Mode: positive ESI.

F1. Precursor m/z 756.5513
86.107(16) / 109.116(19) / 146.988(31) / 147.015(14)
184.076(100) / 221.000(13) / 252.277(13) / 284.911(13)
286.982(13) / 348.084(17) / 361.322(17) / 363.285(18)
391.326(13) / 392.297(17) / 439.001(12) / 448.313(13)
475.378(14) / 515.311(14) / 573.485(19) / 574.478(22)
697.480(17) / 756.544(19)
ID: Best ion formula, uncertain: C42H79NO8P+. Observed at 731 s.

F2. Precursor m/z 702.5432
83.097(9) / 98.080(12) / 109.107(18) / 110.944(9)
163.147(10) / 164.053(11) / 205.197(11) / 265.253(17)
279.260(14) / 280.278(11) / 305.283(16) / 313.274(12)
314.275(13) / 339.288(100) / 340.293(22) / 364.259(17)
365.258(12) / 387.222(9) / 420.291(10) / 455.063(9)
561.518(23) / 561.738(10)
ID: Ion C39H77NO7P+, likely [M+NH4]+ of C39H73O7P; structure open. Observed at 398 s.

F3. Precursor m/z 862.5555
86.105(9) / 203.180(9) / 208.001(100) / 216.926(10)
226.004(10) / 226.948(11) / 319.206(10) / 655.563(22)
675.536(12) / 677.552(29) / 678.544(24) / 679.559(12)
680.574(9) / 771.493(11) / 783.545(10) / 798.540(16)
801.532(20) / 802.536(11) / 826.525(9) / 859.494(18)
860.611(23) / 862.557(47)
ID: A weak lead: PS 40:4, C46H82NO10P, [M+Na]+. Observed at 791 s.
Peak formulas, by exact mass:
- 203.180 = C15H23+
- 319.206 = C23H27O+
- 675.536 = C45H71O4+
- 677.552 = C45H73O4+
- 771.493 = C43H73NaO8P+ (loss of C3H9NO2)
- 798.540 = C45H78NNaO7P+ (loss of CH2O2 + H2O)
- 802.536 = C44H78NNaO8P+ (loss of C2H4O2)
- 862.557 = precursor

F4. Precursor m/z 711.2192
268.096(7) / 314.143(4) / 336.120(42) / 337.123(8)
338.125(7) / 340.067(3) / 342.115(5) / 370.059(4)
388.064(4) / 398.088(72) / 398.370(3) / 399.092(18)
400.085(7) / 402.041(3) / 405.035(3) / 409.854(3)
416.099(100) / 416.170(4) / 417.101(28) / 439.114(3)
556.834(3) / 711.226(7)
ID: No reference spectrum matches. Candidate ion formulas, none certain: C26H39N4O19+ 0.09. Observed at 361 s.

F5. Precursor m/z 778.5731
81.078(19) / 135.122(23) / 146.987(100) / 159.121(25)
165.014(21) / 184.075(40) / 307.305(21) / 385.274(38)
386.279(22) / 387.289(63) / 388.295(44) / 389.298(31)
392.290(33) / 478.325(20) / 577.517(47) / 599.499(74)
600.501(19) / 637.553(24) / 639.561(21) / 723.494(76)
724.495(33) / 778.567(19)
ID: Best ion formula, uncertain: C45H81NO7P+. Observed at 550 s.

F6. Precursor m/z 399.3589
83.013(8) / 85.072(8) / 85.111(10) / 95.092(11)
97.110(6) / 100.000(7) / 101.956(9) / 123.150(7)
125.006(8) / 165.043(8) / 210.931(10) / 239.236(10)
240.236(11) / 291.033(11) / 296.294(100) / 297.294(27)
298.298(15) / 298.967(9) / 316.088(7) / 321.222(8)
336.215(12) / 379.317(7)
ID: Ion C23H47N2O3+, likely [M+H]+ of C23H46N2O3; structure open. A better scan would help confirm this. Observed at 406 s.
Ranked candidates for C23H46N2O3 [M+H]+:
- pendecamaine, CCCCCCCCCCCCCCCC(=O)NCCC[N+](C)(C)CC(=O)[O-]: 45%
- none of these: 55%
Peak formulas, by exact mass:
- 83.013 = C4H3O2+
- 239.236 = C16H31O+
- 296.294 = C19H38NO+

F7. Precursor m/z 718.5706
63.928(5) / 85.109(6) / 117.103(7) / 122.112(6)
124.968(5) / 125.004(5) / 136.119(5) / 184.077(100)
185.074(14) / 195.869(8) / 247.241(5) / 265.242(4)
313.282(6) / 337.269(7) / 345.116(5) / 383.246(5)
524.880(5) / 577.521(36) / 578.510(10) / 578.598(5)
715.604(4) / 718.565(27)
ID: Best ion formula, uncertain: C40H81NO7P+. Observed at 550 s.

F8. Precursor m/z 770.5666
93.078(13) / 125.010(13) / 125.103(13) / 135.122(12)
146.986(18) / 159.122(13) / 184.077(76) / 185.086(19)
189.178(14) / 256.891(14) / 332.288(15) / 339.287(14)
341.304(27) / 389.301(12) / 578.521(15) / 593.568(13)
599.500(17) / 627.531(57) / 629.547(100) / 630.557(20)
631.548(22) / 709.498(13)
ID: Best ion formula, uncertain: C43H81NO8P+. Observed at 552 s.

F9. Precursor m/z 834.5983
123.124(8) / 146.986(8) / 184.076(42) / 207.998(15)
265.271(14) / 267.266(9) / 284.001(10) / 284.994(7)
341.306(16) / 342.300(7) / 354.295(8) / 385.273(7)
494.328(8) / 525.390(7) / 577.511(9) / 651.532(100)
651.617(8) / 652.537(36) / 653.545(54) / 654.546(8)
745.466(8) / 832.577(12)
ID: A weak lead: PC 40:6, C48H84NO8P, [M+H]+. Observed at 558 s.
Peak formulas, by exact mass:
- 184.076 = C12H10NO+
- 341.306 = C21H41O3+
- 342.300 = C20H40NO3+
- 525.390 = C27H58O7P+

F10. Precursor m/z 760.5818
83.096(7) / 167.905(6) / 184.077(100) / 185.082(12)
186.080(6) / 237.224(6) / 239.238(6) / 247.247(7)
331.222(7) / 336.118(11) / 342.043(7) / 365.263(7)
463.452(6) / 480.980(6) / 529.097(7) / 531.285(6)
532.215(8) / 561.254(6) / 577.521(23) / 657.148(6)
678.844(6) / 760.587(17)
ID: Composition C42H83NO8P+; not identified further. Observed at 373 s.

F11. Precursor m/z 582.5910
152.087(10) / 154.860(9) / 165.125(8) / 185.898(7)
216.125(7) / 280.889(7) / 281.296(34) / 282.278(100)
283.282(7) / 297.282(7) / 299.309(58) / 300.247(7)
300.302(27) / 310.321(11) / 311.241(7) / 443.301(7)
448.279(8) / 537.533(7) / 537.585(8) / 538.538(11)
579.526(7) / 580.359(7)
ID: Best ion formula, uncertain: C36H76N3O2+. Another ion of the same compound would help confirm this. Observed at 648 s.

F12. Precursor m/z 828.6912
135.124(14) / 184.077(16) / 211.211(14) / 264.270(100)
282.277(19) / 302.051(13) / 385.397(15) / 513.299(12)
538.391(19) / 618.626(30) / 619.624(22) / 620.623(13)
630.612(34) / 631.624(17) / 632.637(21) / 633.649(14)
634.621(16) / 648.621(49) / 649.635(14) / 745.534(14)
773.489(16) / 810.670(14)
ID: Best ion formula, uncertain: C48H94NO9+. Observed at 473 s.

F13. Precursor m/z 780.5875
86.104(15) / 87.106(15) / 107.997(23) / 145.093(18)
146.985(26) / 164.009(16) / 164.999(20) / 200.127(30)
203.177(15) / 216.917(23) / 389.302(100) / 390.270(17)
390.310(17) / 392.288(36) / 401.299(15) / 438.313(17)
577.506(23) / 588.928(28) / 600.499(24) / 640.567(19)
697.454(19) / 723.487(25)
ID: Best ion formula, uncertain: C45H83NO7P+. Observed at 726 s.

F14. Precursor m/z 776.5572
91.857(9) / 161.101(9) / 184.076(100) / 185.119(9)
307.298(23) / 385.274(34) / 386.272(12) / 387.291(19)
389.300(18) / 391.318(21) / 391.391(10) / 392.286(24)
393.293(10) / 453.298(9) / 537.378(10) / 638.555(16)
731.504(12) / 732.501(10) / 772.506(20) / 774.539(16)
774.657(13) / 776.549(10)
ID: Best ion formula, uncertain: C45H79NO7P+. Likely class: Glycerophospholipids. Observed at 624 s.
Peak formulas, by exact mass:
- 184.076 = C12H10NO+
- 307.298 = C21H39O+
- 385.274 = C25H37O3+
- 387.291 = C25H39O3+
- 731.504 = C43H72O7P+ (loss of C2H7N)

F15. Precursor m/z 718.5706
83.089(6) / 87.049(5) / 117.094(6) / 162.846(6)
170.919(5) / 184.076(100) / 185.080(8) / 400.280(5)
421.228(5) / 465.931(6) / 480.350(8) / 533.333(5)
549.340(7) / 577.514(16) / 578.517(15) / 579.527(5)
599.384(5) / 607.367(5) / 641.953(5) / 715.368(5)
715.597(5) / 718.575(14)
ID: Probably PC O-32:1, C40H80NO7P, as [M+H]+. Observed at 619 s.
Peak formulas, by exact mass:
- 184.076 = C12H10NO+
- 400.280 = C18H43NO6P+
- 578.517 = C36H68NO4+
- 718.575 = precursor

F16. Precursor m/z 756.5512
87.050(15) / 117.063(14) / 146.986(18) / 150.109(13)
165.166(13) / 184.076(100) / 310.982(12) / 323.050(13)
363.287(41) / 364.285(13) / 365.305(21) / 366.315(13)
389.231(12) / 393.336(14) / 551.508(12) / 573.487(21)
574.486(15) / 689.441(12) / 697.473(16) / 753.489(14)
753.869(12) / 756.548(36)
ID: Best ion formula, uncertain: C42H79NO8P+. Observed at 699 s.
Peak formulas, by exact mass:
- 184.076 = C12H10NO+
- 364.285 = C22H38NO3+
- 365.305 = C23H41O3+
- 393.336 = C25H45O3+
- 551.508 = C38H65NO+•
- 573.487 = C37H65O4+
- 756.548 = precursor

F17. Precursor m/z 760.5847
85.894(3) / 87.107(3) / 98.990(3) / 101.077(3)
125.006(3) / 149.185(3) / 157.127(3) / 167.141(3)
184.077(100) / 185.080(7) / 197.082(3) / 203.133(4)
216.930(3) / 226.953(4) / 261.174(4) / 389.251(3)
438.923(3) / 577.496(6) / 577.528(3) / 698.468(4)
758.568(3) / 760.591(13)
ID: Composition C42H83NO8P+; not identified further. Observed at 700 s.

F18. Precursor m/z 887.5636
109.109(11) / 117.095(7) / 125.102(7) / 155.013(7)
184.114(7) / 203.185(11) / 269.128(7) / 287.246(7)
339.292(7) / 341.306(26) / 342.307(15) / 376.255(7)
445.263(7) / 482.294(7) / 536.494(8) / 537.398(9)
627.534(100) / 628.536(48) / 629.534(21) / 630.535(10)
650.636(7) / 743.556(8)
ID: Ion C47H84O13P+, likely [M+H]+ of C47H83O13P; structure open. Likely class: Glycerophospholipids. Observed at 489 s.
Peak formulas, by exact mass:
- 341.306 = C21H41O3+
- 537.398 = C28H57O9+
- 627.534 = C41H71O4+
- 629.534 = C37H73O7+
- 743.556 = C42H80O8P+

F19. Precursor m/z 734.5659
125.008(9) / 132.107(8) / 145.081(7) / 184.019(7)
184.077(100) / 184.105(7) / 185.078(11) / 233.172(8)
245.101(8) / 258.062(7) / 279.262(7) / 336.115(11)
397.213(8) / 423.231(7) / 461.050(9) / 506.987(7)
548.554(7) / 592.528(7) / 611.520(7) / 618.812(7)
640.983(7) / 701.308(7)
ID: Best ion formula, uncertain: C40H81NO8P+. Observed at 374 s.

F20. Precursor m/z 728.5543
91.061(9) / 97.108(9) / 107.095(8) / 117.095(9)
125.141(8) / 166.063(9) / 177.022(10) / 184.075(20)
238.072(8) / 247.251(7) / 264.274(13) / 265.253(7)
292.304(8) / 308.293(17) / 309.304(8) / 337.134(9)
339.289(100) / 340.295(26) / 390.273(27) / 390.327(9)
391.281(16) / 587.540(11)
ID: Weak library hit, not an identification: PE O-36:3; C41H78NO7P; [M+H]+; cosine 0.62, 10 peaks. No formula scored well. Observed at 388 s.

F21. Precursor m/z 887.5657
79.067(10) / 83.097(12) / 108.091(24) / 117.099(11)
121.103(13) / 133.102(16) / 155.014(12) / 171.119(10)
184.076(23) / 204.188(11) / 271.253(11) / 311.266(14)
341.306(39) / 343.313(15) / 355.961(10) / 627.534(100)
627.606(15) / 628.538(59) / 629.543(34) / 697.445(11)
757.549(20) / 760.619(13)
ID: Ion C47H84O13P+, likely [M+H]+ of C47H83O13P; structure open. Likely class: Glycerophospholipids. Observed at 551 s.
Peak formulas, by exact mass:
- 204.188 = C15H24+•
- 341.306 = C21H41O3+
- 627.534 = C41H71O4+
- 627.606 = C43H79O2+
- 697.445 = C38H66O9P+

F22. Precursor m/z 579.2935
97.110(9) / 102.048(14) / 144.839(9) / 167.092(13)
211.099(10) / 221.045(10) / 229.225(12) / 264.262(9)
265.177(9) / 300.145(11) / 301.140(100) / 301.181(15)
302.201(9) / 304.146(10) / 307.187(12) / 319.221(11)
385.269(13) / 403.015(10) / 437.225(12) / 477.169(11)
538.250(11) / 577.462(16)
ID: Best ion formula, uncertain: C32H44NaO8+. Observed at 451 s.
Peak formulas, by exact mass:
- 167.092 = C6H15O5+
- 221.045 = C11H9O5+
- 265.177 = C14H26NaO3+
- 301.140 = C16H22NaO4+
- 301.181 = C19H25O3+
- 304.146 = C21H20O2+•
- 307.187 = C16H28NaO4+

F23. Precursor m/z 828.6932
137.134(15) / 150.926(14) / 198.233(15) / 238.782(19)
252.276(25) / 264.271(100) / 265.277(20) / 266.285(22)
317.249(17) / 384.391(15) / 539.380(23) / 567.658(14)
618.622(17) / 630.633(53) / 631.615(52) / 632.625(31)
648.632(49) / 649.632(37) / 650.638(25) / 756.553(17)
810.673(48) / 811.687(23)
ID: Composition C48H94NO9+; not identified further. Observed at 502 s.

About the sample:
Instrument: maXis
Study design: Untargeted metabolomics of duodenum tissue from germ-free and specific-pathogen-free mice to see how the gut microbiota shapes the small-intestine metabolome, including bile acids. Several animals per group, with QC mixes and blanks.
Method: C18 reverse phase, ESI positive, maXis impact HD
Run type: pooled QC
Data set: GF vs. SPF Mouse Duodenum
Tags: duodenum, bile acid, mice
